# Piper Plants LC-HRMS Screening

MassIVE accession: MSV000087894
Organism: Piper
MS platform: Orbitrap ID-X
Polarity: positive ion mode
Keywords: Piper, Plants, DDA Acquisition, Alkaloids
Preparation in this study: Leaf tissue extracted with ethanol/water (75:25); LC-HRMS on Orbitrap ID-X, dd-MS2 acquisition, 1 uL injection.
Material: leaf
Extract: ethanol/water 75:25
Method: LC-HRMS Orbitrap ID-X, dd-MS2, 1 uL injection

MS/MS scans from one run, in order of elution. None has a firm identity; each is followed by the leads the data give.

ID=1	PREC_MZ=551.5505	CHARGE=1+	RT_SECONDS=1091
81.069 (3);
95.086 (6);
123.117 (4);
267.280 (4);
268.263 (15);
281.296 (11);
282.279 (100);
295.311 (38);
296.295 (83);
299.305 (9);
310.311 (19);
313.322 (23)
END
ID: Tentatively N-[2-(hexadecanoylamino)ethyl]heptadecanamide, CCCCCCCCCCCCCCCCC(=O)NCCNC(=O)CCCCCCCCCCCCCCC or a related isomer (C35H70N2O2, [M+H]+). Likely class: Fatty Acyls.
Candidates for C35H70N2O2 [M+H]+, with the chance of each: N-[2-(hexadecanoylamino)ethyl]heptadecanamide, CCCCCCCCCCCCCCCCC(=O)NCCNC(=O)CCCCCCCCCCCCCCC, p=57% | N-[3-(hexadecanoylamino)propyl]hexadecanamide, CCCCCCCCCCCCCCCC(=O)NCCCNC(=O)CCCCCCCCCCCCCCC, p=8% | other, p=35%

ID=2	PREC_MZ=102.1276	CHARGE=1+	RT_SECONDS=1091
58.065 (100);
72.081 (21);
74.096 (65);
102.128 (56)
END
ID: Likely Triethylamine, CCN(CC)CC (C6H15N, [M+H]+). Likely class: Organonitrogen compounds.
Candidates for C6H15N [M+H]+, with the chance of each: Triethylamine, CCN(CC)CC, p=77% | other, p=23%

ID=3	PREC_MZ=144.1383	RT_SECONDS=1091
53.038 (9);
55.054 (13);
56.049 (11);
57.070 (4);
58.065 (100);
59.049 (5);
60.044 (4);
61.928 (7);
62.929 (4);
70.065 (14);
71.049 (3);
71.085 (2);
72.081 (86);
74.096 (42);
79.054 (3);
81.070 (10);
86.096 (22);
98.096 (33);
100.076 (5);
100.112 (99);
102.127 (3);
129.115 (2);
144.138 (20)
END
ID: C8H18NO+; most likely C8H17NO as [M+H]+. No structure assigned.
Candidates for C8H17NO [M+H]+, with the chance of each: 3-(diethylamino)butan-2-one, CCN(CC)C(C)C(C)=O, p=26% | other, p=74%

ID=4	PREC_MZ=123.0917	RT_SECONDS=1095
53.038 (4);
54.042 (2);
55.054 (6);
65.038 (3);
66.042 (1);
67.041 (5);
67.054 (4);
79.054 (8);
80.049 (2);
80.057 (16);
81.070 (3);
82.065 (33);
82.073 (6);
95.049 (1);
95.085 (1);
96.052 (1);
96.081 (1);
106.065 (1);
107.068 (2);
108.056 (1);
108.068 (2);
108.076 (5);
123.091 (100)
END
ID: Low-mass fragments fit 82.065 C5H8N+, 79.054 C6H7+, 67.054 C5H7+, 55.054 C4H7+, 53.038 C4H5+.

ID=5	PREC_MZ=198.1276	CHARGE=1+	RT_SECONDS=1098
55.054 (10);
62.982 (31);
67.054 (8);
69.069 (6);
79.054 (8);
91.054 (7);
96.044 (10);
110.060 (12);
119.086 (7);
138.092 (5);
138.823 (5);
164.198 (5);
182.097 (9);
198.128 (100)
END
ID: Tentative composition C14H16N+. The call may need more than this one scan.

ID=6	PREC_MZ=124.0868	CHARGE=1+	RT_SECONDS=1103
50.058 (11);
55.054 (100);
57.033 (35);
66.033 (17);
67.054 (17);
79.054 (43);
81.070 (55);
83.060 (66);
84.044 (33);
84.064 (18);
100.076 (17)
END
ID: Composition C6H10N3+; not identified further.

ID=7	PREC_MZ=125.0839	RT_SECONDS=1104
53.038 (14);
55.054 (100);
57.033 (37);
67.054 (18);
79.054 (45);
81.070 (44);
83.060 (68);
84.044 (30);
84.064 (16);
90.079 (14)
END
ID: Low-mass fragments fit 83.060 C4H7N2+, 81.070 C6H9+, 79.054 C6H7+, 57.033 C3H5O+, 55.054 C4H7+.

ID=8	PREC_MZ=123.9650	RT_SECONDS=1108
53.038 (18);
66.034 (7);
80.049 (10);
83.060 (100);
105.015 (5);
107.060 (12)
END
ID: Unknown.

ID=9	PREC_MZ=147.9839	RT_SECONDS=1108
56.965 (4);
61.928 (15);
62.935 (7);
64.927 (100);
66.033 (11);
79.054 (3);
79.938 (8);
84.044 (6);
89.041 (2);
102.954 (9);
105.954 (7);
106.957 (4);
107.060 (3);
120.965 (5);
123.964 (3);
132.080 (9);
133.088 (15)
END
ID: Likely inorganic or metal-containing ion.

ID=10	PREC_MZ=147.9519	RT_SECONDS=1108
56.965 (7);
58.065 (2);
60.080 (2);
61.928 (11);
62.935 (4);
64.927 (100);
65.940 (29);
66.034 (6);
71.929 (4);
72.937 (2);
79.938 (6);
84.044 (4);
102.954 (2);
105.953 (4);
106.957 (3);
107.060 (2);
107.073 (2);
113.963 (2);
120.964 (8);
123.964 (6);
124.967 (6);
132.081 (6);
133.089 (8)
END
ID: Likely inorganic or metal-containing ion.

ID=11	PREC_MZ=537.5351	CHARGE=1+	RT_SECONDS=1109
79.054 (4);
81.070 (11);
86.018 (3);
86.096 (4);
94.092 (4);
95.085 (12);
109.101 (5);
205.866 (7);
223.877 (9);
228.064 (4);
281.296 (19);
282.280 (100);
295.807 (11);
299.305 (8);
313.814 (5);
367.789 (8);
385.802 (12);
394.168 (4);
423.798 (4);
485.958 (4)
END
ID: C34H69N2O2+; most likely C34H68N2O2 as [M+H]+. No structure assigned.

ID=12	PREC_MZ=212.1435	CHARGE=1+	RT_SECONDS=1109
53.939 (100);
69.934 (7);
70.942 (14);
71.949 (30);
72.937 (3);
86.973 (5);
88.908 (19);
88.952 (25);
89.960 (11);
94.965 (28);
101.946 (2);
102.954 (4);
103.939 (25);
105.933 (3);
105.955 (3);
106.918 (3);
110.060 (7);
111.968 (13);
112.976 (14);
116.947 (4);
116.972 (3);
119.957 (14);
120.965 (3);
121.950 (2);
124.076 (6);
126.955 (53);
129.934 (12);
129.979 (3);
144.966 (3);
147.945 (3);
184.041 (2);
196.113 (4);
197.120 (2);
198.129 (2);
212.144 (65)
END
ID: Not annotated.

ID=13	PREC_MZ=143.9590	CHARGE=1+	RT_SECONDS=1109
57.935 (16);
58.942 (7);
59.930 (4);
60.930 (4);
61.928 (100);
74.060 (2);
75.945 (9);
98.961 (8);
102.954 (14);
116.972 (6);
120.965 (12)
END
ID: Likely inorganic or metal-containing ion.

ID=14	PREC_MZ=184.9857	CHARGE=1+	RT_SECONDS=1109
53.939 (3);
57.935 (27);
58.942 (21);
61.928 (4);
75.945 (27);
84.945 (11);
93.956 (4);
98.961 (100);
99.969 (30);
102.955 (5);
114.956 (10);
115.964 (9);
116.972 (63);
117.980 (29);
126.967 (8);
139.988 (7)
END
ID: Likely inorganic or metal-containing ion.

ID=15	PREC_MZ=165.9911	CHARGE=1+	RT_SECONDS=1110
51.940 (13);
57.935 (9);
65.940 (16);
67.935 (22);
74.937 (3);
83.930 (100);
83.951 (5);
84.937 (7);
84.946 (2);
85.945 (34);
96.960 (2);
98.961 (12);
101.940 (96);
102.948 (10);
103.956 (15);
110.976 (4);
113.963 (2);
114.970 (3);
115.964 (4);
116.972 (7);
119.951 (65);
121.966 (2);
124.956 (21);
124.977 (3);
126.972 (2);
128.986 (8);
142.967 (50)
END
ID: Likely inorganic or metal-containing ion.

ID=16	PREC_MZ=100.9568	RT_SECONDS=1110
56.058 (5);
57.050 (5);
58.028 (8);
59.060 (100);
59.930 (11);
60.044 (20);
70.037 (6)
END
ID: No confident match or formula.
